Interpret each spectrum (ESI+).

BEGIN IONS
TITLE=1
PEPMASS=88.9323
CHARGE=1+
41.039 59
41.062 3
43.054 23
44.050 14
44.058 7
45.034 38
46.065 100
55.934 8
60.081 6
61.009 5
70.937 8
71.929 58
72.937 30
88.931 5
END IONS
Probably not a sample metabolite as such: iron adduct ion, FeHO2+. Estimated probability 0.97.

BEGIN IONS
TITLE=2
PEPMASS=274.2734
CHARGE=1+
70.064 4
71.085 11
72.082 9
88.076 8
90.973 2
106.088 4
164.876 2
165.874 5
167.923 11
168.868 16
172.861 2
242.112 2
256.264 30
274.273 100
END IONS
Main product ions: 256.264 C16H34NO+, 88.076 C4H10NO+, 71.085 C5H11+. The ion is C16H36NO2+. Estimated probability 0.99.
Candidates, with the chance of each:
  0.30 Palmitic acid, CCCCCCCCCCCCCCCC(=O)O as [M+NH4]+
  0.13 Lauryldiethanolamine, CCCCCCCCCCCCN(CCO)CCO as [M+H]+
  0.57 not listed

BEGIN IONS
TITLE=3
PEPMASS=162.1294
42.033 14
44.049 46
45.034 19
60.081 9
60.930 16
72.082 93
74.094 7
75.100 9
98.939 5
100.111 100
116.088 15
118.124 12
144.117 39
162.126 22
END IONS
Mass differences fit C2H6O to 116.088. Small ions: 100.111 C6H14N+, 44.049 C2H6N+.

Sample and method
Species: Homo sapiens
Mass spectrometer: 6545 Q-TOF LC/MS
Data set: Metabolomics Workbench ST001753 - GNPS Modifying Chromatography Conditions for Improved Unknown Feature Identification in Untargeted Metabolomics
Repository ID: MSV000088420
